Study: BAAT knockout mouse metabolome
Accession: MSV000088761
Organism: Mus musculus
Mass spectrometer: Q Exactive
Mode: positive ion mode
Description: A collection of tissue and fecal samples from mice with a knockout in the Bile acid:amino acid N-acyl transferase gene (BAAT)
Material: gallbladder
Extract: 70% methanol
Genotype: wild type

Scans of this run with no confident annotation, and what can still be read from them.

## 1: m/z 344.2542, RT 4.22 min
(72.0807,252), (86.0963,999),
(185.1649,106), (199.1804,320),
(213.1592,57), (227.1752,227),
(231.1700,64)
Tentatively Leu-Ile-Val, CCC(C)C(NC(=O)C(N)CC(C)C)C(=O)NC(C(=O)O)C(C)C or a related isomer (C17H33N3O4, [M+H]+). Confidence 0.52.
Annotated peaks: 231.1700: C11H23N2O3+ (loss of C6H11NO); 227.1752: C12H23N2O2+ (loss of C5H11NO2); 213.1592: C11H21N2O2+ (loss of C6H13NO2); 199.1804: C11H23N2O+ (loss of C6H11NO3); 185.1649: C10H21N2O+ (loss of C7H13NO3); 86.0963: C5H12N+; 72.0807: C4H10N+
Ranked candidates for C17H33N3O4 [M+H]+: Ile-Ile-Val, CCC(C)C(N)C(=O)NC(C(=O)NC(C(=O)O)C(C)C)C(C)CC: 18%; Leu-Ile-Val, CCC(C)C(NC(=O)C(N)CC(C)C)C(=O)NC(C(=O)O)C(C)C: 7%; Ile-Leu-Val, CCC(C)C(N)C(=O)NC(CC(C)C)C(=O)NC(C(=O)O)C(C)C: 7%; Leu-Leu-Val, CC(C)CC(N)C(=O)NC(CC(C)C)C(=O)NC(C(=O)O)C(C)C: 5%; something else: 63%

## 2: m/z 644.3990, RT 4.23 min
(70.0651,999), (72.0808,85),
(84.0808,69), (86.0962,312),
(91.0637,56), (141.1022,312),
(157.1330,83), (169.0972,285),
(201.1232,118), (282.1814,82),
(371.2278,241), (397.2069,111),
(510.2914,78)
Low-mass fragments fit 169.0972 C8H13N2O2+, 141.1022 C7H13N2O+, 86.0962 C5H12N+, 84.0808 C5H10N+, 72.0808 C4H10N+, 70.0651 C4H8N+.

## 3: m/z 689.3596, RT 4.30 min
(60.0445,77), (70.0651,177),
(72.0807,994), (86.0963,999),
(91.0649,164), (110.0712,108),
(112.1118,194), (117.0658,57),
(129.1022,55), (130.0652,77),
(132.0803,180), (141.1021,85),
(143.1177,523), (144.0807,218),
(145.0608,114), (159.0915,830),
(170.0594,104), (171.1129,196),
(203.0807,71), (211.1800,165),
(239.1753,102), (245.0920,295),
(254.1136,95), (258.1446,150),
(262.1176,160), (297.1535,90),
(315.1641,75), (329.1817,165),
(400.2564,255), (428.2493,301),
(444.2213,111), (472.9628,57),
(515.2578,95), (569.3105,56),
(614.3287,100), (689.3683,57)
Best ion formula, uncertain: C32H49N8O9+. Confidence 0.59.
Annotated peaks: 689.3683: precursor; 614.3287: C30H44N7O7+ (loss of C2H5NO2); 515.2578: C20H35N8O8+ (loss of C12H14O); 428.2493: C19H34N5O6+; 315.1641: C12H27O9+; 297.1535: C12H25O8+; 262.1176: C13H16N3O3+; 258.1446: C11H20N3O4+; 245.0920: C13H13N2O3+; 239.1753: C13H23N2O2+; 211.1800: C12H23N2O+; 203.0807: C11H11N2O2+; 171.1129: C8H15N2O2+; 170.0594: C11H8NO+; 159.0915: C10H11N2+; 145.0608: C5H9N2O3+; 144.0807: C10H10N+; 143.1177: C7H15N2O+; 141.1021: C7H13N2O+; 132.0803: C9H10N+; 130.0652: C9H8N+; 129.1022: C6H13N2O+; 117.0658: C4H9N2O2+; 112.1118: C7H14N+; 110.0712: C5H8N3+; 86.0963: C5H12N+; 72.0807: C4H10N+; 70.0651: C4H8N+; 60.0445: C2H6NO+

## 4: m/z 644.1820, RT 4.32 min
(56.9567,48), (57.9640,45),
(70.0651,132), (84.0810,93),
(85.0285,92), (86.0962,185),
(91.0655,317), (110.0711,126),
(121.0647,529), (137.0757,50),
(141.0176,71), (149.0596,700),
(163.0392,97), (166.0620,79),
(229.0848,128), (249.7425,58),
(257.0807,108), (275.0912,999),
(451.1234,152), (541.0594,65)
Best ion formula, uncertain: C27H34NO17+. Confidence 0.82.
Annotated peaks: 451.1234: C21H23O11+ (loss of C6H11NO6); 275.0912: C15H15O5+; 257.0807: C15H13O4+; 229.0848: C14H13O3+; 163.0392: C9H7O3+; 149.0596: C9H9O2+; 141.0176: C6H5O4+; 121.0647: C8H9O+; 85.0285: C4H5O2+

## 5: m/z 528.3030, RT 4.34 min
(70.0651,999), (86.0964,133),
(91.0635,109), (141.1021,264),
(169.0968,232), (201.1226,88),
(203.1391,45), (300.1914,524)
Likely formula C24H41N5O8 ([M+H]+, ion C24H42N5O8+). Confidence 0.87.
Annotated peaks: 300.1914: C14H26N3O4+; 203.1391: C9H19N2O3+; 201.1226: C9H17N2O3+; 169.0968: C8H13N2O2+; 141.1021: C7H13N2O+; 86.0964: C5H12N+; 70.0651: C4H8N+

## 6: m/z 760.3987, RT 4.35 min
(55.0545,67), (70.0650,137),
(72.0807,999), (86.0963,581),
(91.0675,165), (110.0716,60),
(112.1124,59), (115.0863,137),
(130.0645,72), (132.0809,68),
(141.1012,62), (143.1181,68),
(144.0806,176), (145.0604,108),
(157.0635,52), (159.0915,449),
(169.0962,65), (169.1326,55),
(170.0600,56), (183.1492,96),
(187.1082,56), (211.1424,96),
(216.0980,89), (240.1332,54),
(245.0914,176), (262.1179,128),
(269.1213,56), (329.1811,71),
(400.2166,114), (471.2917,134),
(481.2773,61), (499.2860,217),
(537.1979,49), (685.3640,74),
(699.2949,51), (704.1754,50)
Likely formula C35H53N9O10 ([M+H]+, ion C35H54N9O10+). Confidence 0.72.
Annotated peaks: 685.3640: C33H49N8O8+ (loss of C2H5NO2); 499.2860: C22H39N6O7+; 400.2166: C16H34NO10+; 262.1179: C13H16N3O3+; 245.0914: C13H13N2O3+; 240.1332: C11H18N3O3+; 216.0980: C8H14N3O4+; 187.1082: C8H15N2O3+; 183.1492: C10H19N2O+; 170.0600: C11H8NO+; 169.1326: C9H17N2O+; 169.0962: C8H13N2O2+; 159.0915: C10H11N2+; 145.0604: C5H9N2O3+; 144.0806: C10H10N+; 143.1181: C7H15N2O+; 132.0809: C9H10N+; 130.0645: C9H8N+; 115.0863: C5H11N2O+; 112.1124: C7H14N+; 110.0716: C5H8N3+; 86.0963: C5H12N+; 72.0807: C4H10N+; 70.0650: C4H8N+; 55.0545: C4H7+

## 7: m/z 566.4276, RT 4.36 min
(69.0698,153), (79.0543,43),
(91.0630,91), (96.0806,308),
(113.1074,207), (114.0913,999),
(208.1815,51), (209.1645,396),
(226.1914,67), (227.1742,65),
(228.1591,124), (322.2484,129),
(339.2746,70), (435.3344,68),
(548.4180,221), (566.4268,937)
Tentatively O=C1CCCCCNC(=O)CCCCCNC(=O)CCCCCNC(=O)CCCCCNC(=O)CCCCCN1 (C30H55N5O5, [M+H]+). Confidence 0.56.
Annotated peaks: 566.4268: precursor; 548.4180: C30H54N5O4+ (loss of H2O); 339.2746: C18H35N4O2+; 322.2484: C18H32N3O2+; 228.1591: C12H22NO3+; 226.1914: C12H24N3O+; 209.1645: C12H21N2O+; 208.1815: C12H22N3+; 114.0913: C6H12NO+; 113.1074: C6H13N2+; 96.0806: C6H10N+; 79.0543: C6H7+; 69.0698: C5H9+
Ranked candidates for C30H55N5O5 [M+H]+: O=C1CCCCCNC(=O)CCCCCNC(=O)CCCCCNC(=O)CCCCCNC(=O)CCCCCN1: 56%; something else: 44%

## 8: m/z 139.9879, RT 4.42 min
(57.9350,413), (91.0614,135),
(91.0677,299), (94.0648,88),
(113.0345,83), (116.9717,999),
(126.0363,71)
No annotation.

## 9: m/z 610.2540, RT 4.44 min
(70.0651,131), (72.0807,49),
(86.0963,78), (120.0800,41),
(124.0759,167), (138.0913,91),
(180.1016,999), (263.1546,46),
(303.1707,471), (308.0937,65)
Low-mass fragments fit 138.0913 C8H12NO+, 124.0759 C7H10NO+, 86.0963 C5H12N+, 70.0651 C4H8N+. Formula candidates: C35H36N3O7+ (score 0.19, explains 96%).

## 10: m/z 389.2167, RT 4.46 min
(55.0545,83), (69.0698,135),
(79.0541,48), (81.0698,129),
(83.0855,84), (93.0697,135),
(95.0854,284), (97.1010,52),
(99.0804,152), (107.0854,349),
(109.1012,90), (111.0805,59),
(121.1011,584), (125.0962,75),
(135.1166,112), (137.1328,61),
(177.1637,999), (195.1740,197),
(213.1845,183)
Likely formula C19H32O8 ([M+H]+, ion C19H33O8+). Confidence 0.86.
Annotated peaks: 213.1845: C13H25O2+ (loss of C6H8O6); 195.1740: C13H23O+ (loss of C6H10O7); 177.1637: C13H21+; 137.1328: C10H17+; 135.1166: C10H15+; 125.0962: C8H13O+; 121.1011: C9H13+; 111.0805: C7H11O+; 109.1012: C8H13+; 107.0854: C8H11+; 99.0804: C6H11O+; 97.1010: C7H13+; 95.0854: C7H11+; 93.0697: C7H9+; 83.0855: C6H11+; 81.0698: C6H9+; 79.0541: C6H7+; 69.0698: C5H9+; 55.0545: C4H7+

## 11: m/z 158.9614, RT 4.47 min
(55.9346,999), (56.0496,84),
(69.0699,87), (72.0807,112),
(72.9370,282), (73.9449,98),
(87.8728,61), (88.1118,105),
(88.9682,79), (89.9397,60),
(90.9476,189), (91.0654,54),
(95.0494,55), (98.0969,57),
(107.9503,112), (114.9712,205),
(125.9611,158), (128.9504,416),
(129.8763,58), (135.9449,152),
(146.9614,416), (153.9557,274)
Likely inorganic or metal-containing ion. Confidence 0.80.

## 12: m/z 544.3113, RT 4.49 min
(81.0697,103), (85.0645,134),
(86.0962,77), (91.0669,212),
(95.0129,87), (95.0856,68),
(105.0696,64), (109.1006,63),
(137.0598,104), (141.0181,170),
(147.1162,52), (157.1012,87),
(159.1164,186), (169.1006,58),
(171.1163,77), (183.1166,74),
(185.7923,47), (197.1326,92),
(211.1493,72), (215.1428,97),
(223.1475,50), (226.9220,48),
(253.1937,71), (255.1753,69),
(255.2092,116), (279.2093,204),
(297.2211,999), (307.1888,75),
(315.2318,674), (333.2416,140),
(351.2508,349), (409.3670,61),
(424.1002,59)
Likely formula C27H42O10 ([M+NH4]+, ion C27H46NO10+). This scan alone may not settle the call. Confidence 0.80.
Annotated peaks: 333.2416: C21H33O3+; 315.2318: C21H31O2+; 307.1888: C18H27O4+; 297.2211: C21H29O+; 279.2093: C21H27+; 223.1475: C17H19+; 215.1428: C15H19O+; 197.1326: C15H17+; 183.1166: C14H15+; 171.1163: C13H15+; 169.1006: C13H13+; 159.1164: C12H15+; 157.1012: C12H13+; 147.1162: C11H15+; 141.0181: C6H5O4+; 137.0598: C8H9O2+; 109.1006: C8H13+; 105.0696: C8H9+; 95.0856: C7H11+; 95.0129: C5H3O2+; 85.0645: C5H9O+; 81.0697: C6H9+

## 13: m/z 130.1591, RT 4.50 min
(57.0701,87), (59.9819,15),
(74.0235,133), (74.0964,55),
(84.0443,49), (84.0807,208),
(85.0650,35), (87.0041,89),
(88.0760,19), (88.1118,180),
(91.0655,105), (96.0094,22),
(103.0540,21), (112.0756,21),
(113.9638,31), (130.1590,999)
Composition C8H20N+; not identified further.

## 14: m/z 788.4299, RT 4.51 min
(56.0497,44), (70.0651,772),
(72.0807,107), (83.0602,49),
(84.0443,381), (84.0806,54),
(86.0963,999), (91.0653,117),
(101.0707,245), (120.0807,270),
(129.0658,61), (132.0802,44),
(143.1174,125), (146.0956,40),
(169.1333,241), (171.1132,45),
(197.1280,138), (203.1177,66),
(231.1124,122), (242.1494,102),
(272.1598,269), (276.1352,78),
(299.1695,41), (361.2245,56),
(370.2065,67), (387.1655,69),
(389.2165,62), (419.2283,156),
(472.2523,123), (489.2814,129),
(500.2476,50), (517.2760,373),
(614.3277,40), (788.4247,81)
Likely formula C37H57N9O10 ([M+H]+, ion C37H58N9O10+). Class: Polypeptides. Confidence 0.80.
Annotated peaks: 788.4247: precursor; 614.3277: C30H44N7O7+ (loss of C7H14N2O3); 370.2065: C15H32NO9+; 299.1695: C12H27O8+; 272.1598: C12H22N3O4+; 242.1494: C11H20N3O3+; 231.1124: C13H15N2O2+; 203.1177: C12H15N2O+; 197.1280: C10H17N2O2+; 171.1132: C8H15N2O2+; 169.1333: C9H17N2O+; 146.0956: C10H12N+; 143.1174: C7H15N2O+; 132.0802: C9H10N+; 129.0658: C5H9N2O2+; 120.0807: C8H10N+; 101.0707: C4H9N2O+; 86.0963: C5H12N+; 84.0806: C5H10N+; 84.0443: C4H6NO+; 83.0602: C4H7N2+; 72.0807: C4H10N+; 70.0651: C4H8N+; 56.0497: C3H6N+

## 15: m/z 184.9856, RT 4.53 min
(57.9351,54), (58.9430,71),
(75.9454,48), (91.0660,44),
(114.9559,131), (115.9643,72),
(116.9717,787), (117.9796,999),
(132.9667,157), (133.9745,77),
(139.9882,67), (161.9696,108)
Likely inorganic or metal-containing ion. Confidence 0.80.

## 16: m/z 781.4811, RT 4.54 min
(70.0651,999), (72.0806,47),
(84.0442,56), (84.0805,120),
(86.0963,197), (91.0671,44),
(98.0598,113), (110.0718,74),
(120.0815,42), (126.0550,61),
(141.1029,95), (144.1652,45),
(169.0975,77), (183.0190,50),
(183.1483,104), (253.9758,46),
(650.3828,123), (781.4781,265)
Best ion formula, uncertain: C37H65N8O10+. Another ion of the same compound would help confirm this. Confidence 0.53.
Annotated peaks: 781.4781: precursor; 183.1483: C10H19N2O+; 169.0975: C8H13N2O2+; 141.1029: C7H13N2O+; 126.0550: C6H8NO2+; 120.0815: C8H10N+; 110.0718: C5H8N3+; 98.0598: C5H8NO+; 86.0963: C5H12N+; 84.0805: C5H10N+; 84.0442: C4H6NO+; 72.0806: C4H10N+; 70.0651: C4H8N+
